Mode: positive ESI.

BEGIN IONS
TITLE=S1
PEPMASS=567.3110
487.3572 100 C25H52NaO7+ (loss of SO3)
488.3639 25
443.3351 18 C23H48NaO6+
489.3651 6
482.4019 3
444.3272 3
END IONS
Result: Likely CCCCCCCCCCCCCOCCOCCOCCOCCOCCOCCOS(=O)(=O)O or a close isomer (C25H52O10S, [M+Na]+). Likely class: Organic sulfuric acids and derivatives. Eluted at 6.2 min.
Ranked candidates for C25H52O10S [M+Na]+: CCCCCCCCCCCCCOCCOCCOCCOCCOCCOCCOS(=O)(=O)O, p=71% | none of these, p=29%

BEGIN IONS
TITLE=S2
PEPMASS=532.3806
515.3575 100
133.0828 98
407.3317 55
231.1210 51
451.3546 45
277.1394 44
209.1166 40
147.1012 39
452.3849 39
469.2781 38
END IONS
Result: Neutral losses: NH3 to 515.3575. No formula scored well. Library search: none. Eluted at 6.2 min.

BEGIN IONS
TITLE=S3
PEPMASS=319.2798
151.0952 100 C6H15O4+
89.0578 51
319.2821 46 C18H39O4+ (precursor)
133.0838 41
85.1004 9 C6H13+
169.1925 8
107.0691 8 C4H11O3+
152.0974 5
113.1320 4
127.1475 3
END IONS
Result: C18H39O4+; most likely C18H38O4 as [M+H]+. No structure assigned. Eluted at 6.7 min.
Ranked candidates for C18H38O4 [M+H]+: Triethylene Glycol Monododecyl Ether, CCCCCCCCCCCCOCCOCCOCCO, p=21% | none of these, p=79%

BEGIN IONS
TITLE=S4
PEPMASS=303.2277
303.2302 100 C20H31O2+ (precursor)
193.1208 29 C12H17O2+
257.2235 22 C19H29+ (loss of CH2O2)
179.1065 17 C11H15O2+
109.0993 12 C8H13+
123.1161 8 C9H15+
285.2213 7 C20H29O+ (loss of H2O)
147.1147 6
149.1303 5
201.1627 4 C15H21+
END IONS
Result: Best ion formula, uncertain: C20H31O2+. Eluted at 6.3 min.

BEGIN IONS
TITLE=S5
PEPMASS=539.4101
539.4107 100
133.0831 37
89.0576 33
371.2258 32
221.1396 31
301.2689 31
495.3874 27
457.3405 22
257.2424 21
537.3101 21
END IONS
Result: Best ion formula, uncertain: C28H59O9+. This scan alone may not settle the call. Eluted at 6.7 min.

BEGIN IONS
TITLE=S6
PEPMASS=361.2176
185.0791 100 C9H13O4+
259.1515 45 C13H23O5+
129.0160 36
186.0818 9
157.0134 5 C6H5O5+
260.1562 5
111.0065 5 C5H3O3+
139.0007 4
213.0742 3
END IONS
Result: Likely Tributyl citrate, CCCCOC(=O)CC(O)(CC(=O)OCCCC)C(=O)OCCCC (C18H32O7, [M+H]+). Eluted at 6.4 min.
Ranked candidates for C18H32O7 [M+H]+: Tributyl citrate, CCCCOC(=O)CC(O)(CC(=O)OCCCC)C(=O)OCCCC, p=87% | none of these, p=13%

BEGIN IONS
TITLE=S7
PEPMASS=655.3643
575.4112 100 C29H60NaO9+ (loss of SO3)
576.4139 30
531.3860 13 C27H56NaO8+
532.3871 6
577.4128 5
END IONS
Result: Tentatively CCCCCCCCCCCCCOCCOCCOCCOCCOCCOCCOCCOCCOS(=O)(=O)O or a related isomer (C29H60O12S, [M+Na]+). Likely class: Organic sulfuric acids and derivatives. Eluted at 6.2 min.
Ranked candidates for C29H60O12S [M+Na]+: CCCCCCCCCCCCCOCCOCCOCCOCCOCCOCCOCCOCCOS(=O)(=O)O, p=54% | none of these, p=46%

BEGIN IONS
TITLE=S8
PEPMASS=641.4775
459.2788 100 C20H43O11+
460.2812 29
133.0832 19
177.1087 11
89.0573 9
371.2295 8 C16H35O9+
415.2455 7
222.1378 6
265.1646 5 C12H25O6+
639.3998 5
END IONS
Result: Best ion formula, uncertain: C33H69O11+. Another ion of the same compound would help confirm this. Eluted at 6.9 min.

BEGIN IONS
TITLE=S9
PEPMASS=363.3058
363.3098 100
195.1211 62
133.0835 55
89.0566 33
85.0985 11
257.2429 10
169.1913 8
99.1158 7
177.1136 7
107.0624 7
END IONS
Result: The ion is C20H43O5+. This scan alone may not settle the call. Eluted at 6.7 min.

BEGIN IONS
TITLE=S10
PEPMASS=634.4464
634.4496 100 C33H64NO10+ (precursor)
617.4249 16 C33H61O10+ (loss of NH3)
133.0845 14 C6H13O3+
291.2271 12
247.2059 10 C17H27O+
165.0904 6 C10H13O2+
292.2269 4 C18H30NO2+
618.4254 4
121.0616 4
289.2471 3
END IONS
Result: Best ion formula, uncertain: C33H64NO10+. Eluted at 6.5 min.

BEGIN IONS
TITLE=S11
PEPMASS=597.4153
227.1979 100 C14H27O2+
595.3796 32
517.3683 16 C28H53O8+ (loss of C2H8O3)
228.2013 15
597.4192 12 C30H61O11+ (precursor)
133.0837 8
595.8532 6
519.3140 4
89.0586 3
383.2047 3
END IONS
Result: C30H61O11+; most likely C30H60O11 as [M+H]+. No structure assigned. This scan alone may not settle the call. Eluted at 6.3 min.
Ranked candidates for C30H60O11 [M+H]+: CCCCCCCCCCCC(=O)OCCOCCOCCOCCOCCOCCOCCOCCOCCO, p=40% | none of these, p=60%

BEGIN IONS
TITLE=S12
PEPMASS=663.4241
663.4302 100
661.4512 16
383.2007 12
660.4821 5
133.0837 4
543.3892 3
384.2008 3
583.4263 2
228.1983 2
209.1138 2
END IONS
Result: The ion is C32H64NaO12+. Another ion of the same compound would help confirm this. Eluted at 6.3 min.

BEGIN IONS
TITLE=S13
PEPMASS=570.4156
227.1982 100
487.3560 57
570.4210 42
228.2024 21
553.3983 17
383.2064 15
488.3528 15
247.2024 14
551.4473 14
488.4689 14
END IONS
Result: Best ion formula, uncertain: C28H60NO10+. This scan alone may not settle the call. Eluted at 6.4 min.

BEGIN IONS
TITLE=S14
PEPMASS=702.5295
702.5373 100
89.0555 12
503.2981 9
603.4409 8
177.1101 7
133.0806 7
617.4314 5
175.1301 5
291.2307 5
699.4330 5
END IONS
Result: Best ion formula, uncertain: C35H76NO12+. This scan alone may not settle the call. Eluted at 6.9 min.

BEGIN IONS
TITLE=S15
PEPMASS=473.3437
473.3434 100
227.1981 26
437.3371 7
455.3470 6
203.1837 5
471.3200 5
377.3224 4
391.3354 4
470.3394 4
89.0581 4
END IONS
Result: Fragments with one fitting formula: 89.0581 C4H9O2+. Tentative formulas, best first: C33H45O2+, score 0.11. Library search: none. Eluted at 6.2 min.

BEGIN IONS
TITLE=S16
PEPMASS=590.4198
590.4244 100 C31H60NO9+ (precursor)
573.3958 27 C31H57O9+ (loss of NH3)
133.0851 10
574.4043 10
291.2343 9 C19H31O2+ from *CCOCCOc1ccc(CCCCCCCCC)cc1
165.0886 8
177.1125 7
247.2022 6
121.0624 6
89.0596 5
END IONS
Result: Likely CCCCCCCCCc1ccc(OCCOCCOCCOCCOCCOCCOCCOCCO)cc1 (C31H56O9, [M+NH4]+). Eluted at 6.5 min.
Ranked candidates for C31H56O9 [M+NH4]+: CCCCCCCCCc1ccc(OCCOCCOCCOCCOCCOCCOCCOCCO)cc1, p=70% | none of these, p=30%

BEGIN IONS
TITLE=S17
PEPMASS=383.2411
107.0689 100 C4H11O3+
303.2914 17 C18H39O3+ (loss of SO3)
89.0560 10
113.1279 8
318.1760 8
203.1461 7 C11H23OS+
365.2463 6
381.3866 6
381.3187 5
187.0246 5
END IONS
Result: Tentatively 2-(2-tetradecoxyethoxy)ethyl hydrogen sulfate, CCCCCCCCCCCCCCOCCOCCOS(=O)(=O)O or a related isomer (C18H38O6S, [M+H]+). Likely class: Organic sulfuric acids and derivatives. This scan alone may not settle the call. Eluted at 6.9 min.
Ranked candidates for C18H38O6S [M+H]+: 2-(2-tetradecoxyethoxy)ethyl hydrogen sulfate, CCCCCCCCCCCCCCOCCOCCOS(=O)(=O)O, p=61% | none of these, p=39%

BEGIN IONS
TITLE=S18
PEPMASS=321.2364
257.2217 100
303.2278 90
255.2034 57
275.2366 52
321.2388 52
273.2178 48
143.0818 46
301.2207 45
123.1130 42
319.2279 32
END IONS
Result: Neutral losses: H2O to 303.2278, CH2O2 + H2O to 257.2217. Tentative formulas, best first: C15H33N2O5+, score 0.54. Top candidate: [M+H]+ of C15H32N2O5. If C15H33N2O5+: peaks explained: 303.2278 C15H31N2O4+, 273.2178 C14H29N2O3+, 257.2217 C14H29N2O2+, 255.2034 C14H27N2O2+, 143.0818 C6H11N2O2+. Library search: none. Eluted at 6.2 min.

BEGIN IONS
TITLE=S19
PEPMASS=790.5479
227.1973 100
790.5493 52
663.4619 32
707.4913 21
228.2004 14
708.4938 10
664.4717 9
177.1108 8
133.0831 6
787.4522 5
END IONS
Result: Best ion formula, uncertain: C38H80NO15+. This scan alone may not settle the call. Some main peaks are unassigned, so the spectrum may be mixed. Eluted at 6.3 min.

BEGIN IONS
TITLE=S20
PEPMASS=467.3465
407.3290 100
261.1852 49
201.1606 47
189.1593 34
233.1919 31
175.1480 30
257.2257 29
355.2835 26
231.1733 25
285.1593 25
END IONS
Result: Best ion formula, uncertain: C31H47O3+. This scan alone may not settle the call. Some main peaks are unassigned, so the spectrum may be mixed. Eluted at 6.2 min.

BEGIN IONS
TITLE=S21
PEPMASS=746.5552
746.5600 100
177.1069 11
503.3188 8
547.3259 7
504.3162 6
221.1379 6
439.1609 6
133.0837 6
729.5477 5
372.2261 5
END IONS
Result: Best ion formula, uncertain: C37H80NO13+. This scan alone may not settle the call. Eluted at 6.9 min.

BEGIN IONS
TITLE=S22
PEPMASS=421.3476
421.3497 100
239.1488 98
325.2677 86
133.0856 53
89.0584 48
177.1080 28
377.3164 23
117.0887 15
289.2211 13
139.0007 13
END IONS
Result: Best ion formula, uncertain: C23H49O6+. This scan alone may not settle the call. Eluted at 6.9 min.

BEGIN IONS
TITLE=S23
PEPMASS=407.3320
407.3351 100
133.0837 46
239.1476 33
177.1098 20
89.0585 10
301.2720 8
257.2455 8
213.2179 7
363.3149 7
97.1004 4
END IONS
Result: The ion is C22H47O6+. This scan alone may not settle the call. Eluted at 6.7 min.

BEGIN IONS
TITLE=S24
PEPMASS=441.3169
315.1771 100 C16H27O6+
133.0817 24
89.0573 15
247.2046 14 C17H27O+
165.0882 11
291.2298 11 C19H31O2+
439.3290 9
423.3289 8
121.0625 8
209.1087 7
END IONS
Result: C25H45O6+; most likely C25H44O6 as [M+H]+. No structure assigned. This scan alone may not settle the call. Eluted at 6.5 min.
Ranked candidates for C25H44O6 [M+H]+: CCCCCCC(C)(C)c1ccc(OCCOCCOCCOCCOCCO)cc1, p=28% | CCCCCCCCCc1ccc(OCCOCCOCCOCCOCCO)cc1, p=15% | none of these, p=57%

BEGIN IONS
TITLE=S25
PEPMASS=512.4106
512.4131 100 C26H58NO8+ (precursor)
495.3882 73 C26H55O8+ (loss of NH3)
496.3928 23
133.0841 19 C6H13O3+
327.1991 8 C14H31O8+
89.0585 7 C4H9O2+
177.1106 7 C8H17O4+
257.2461 5 C16H33O2+
510.4317 4
497.3865 3
END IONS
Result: Tentatively Dodecylheptaglycol, CCCCCCCCCCCCOCCOCCOCCOCCOCCOCCOCCO or a related isomer (C26H54O8, [M+NH4]+). Likely class: Organooxygen compounds. Eluted at 6.7 min.
Ranked candidates for C26H54O8 [M+NH4]+: Dodecylheptaglycol, CCCCCCCCCCCCOCCOCCOCCOCCOCCOCCOCCO, p=60% | none of these, p=40%

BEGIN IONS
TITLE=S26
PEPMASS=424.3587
407.3365 100 C22H47O6+ (loss of NH3)
408.3358 25 C21H46NO6+ (loss of CH4)
424.3595 15 C22H50NO6+ (precursor)
133.0838 13
177.1137 9
239.1470 9 C10H23O6+
422.3533 8
89.0571 6
422.3878 5
257.2484 4
END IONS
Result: Best ion formula, uncertain: C22H50NO6+. Another ion of the same compound would help confirm this. Eluted at 6.7 min.

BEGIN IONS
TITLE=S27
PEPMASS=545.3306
465.3791 100 C25H53O7+ (loss of SO3)
466.3797 31
283.1696 23
133.0826 22
89.0591 11 C4H9O2+
463.2643 8
421.3504 8 C23H49O6+
431.2543 7
271.2653 6 C17H35O2+
161.1184 6 C8H17O3+
END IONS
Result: Tentatively CCCCCCCCCCCCCOCCOCCOCCOCCOCCOCCOS(=O)(=O)O or a related isomer (C25H52O10S, [M+H]+). This scan alone may not settle the call. Eluted at 6.2 min.
Ranked candidates for C25H52O10S [M+H]+: CCCCCCCCCCCCCOCCOCCOCCOCCOCCOCCOS(=O)(=O)O, p=57% | none of these, p=43%

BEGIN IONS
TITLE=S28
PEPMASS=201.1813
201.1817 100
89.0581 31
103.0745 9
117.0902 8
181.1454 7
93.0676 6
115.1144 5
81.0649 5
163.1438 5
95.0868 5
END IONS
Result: Fragments with one fitting formula: 89.0581 C4H9O2+. No formula scored well. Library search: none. Eluted at 6.3 min.

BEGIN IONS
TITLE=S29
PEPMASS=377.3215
377.3242 100 C21H45O5+ (precursor)
195.1225 51 C8H19O5+
133.0854 27
89.0586 22
196.1268 16
113.1321 12 C8H17+
99.1157 10 C7H15+
271.2630 7 C17H35O2+
185.0788 7
147.1016 7 C7H15O3+
END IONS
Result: C21H45O5+; most likely C21H44O5 as [M+H]+. No structure assigned. This scan alone may not settle the call. Eluted at 6.8 min.
Ranked candidates for C21H44O5 [M+H]+: 2-[2-[2-(2-tridecoxyethoxy)ethoxy]ethoxy]ethanol, CCCCCCCCCCCCCOCCOCCOCCOCCO, p=27% | 2-[2-[2-(2-tridecan-6-yloxyethoxy)ethoxy]ethoxy]ethanol, CCCCCCCC(CCCCC)OCCOCCOCCOCCO, p=4% | 2-[2-[2-(2-tridecan-5-yloxyethoxy)ethoxy]ethoxy]ethanol, CCCCCCCCC(CCCC)OCCOCCOCCOCCO, p=4% | 2-[2-[2-(2-tridecan-7-yloxyethoxy)ethoxy]ethoxy]ethanol, CCCCCCC(CCCCCC)OCCOCCOCCOCCO, p=3% | none of these, p=62%

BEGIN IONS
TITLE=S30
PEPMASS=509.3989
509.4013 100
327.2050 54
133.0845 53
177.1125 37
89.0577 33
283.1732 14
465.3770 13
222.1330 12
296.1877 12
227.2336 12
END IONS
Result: Best ion formula, uncertain: C34H53O3+. This scan alone may not settle the call. Eluted at 6.8 min.

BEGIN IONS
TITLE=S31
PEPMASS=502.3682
485.3449 100 C27H49O7+ (loss of NH3)
502.3737 54 C27H52NO7+ (precursor)
486.3504 31
247.2032 18 C17H27O+
359.2048 17 C18H31O7+
360.2099 14
379.1631 12
177.1101 11
133.0829 10
222.9697 10
END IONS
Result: Best ion formula, uncertain: C27H52NO7+. This scan alone may not settle the call. Eluted at 6.6 min.
Ranked candidates for C27H48O7 [M+NH4]+: CCCCCCC(C)(C)c1ccc(OCCOCCOCCOCCOCCOCCO)cc1, p=31% | none of these, p=69%

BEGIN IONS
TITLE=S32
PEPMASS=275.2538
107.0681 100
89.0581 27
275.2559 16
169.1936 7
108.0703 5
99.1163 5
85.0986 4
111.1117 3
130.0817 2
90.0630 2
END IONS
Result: Fragments with one fitting formula: 169.1936 C12H25+, 89.0581 C4H9O2+. No formula scored well. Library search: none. Eluted at 6.7 min.

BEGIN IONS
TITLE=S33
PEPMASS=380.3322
363.3083 100 C20H43O5+ (loss of NH3)
364.3123 19
195.1213 14 C8H19O5+
133.0838 11
89.0586 5
177.1091 4
378.3289 4
151.0938 3
365.3154 3
196.1249 3
END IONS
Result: Likely 3,6,9,12-Tetraoxatetracosan-1-ol, CCCCCCCCCCCCOCCOCCOCCOCCO or a close isomer (C20H42O5, [M+NH4]+). Eluted at 6.7 min.
Ranked candidates for C20H42O5 [M+NH4]+: 3,6,9,12-Tetraoxatetracosan-1-ol, CCCCCCCCCCCCOCCOCCOCCOCCO, p=85% | none of these, p=15%

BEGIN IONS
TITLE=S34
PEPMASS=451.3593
451.3617 100 C24H51O7+ (precursor)
133.0833 40
89.0574 29
283.1749 27 C12H27O7+
177.1102 27
407.3327 18 C22H47O6+ (loss of C2H4O)
257.2461 14 C16H33O2+
301.2698 8 C18H37O3+
169.1928 5 C12H25+
127.1479 5 C9H19+
END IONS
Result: C24H51O7+; most likely C24H50O7 as [M+H]+. No structure assigned. Likely class: Organooxygen compounds. Eluted at 6.7 min.
Ranked candidates for C24H50O7 [M+H]+: Hexaethylene glycol monododecyl ether, CCCCCCCCCCCCOCCOCCOCCOCCOCCOCCO, p=46% | none of these, p=54%

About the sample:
Organism: Homo sapiens
Acquired on: maXis
Preparation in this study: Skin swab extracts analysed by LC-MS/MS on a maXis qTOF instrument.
Material: skin swab extract
Data set: skin swabs
Keywords: skin swabs, lesions
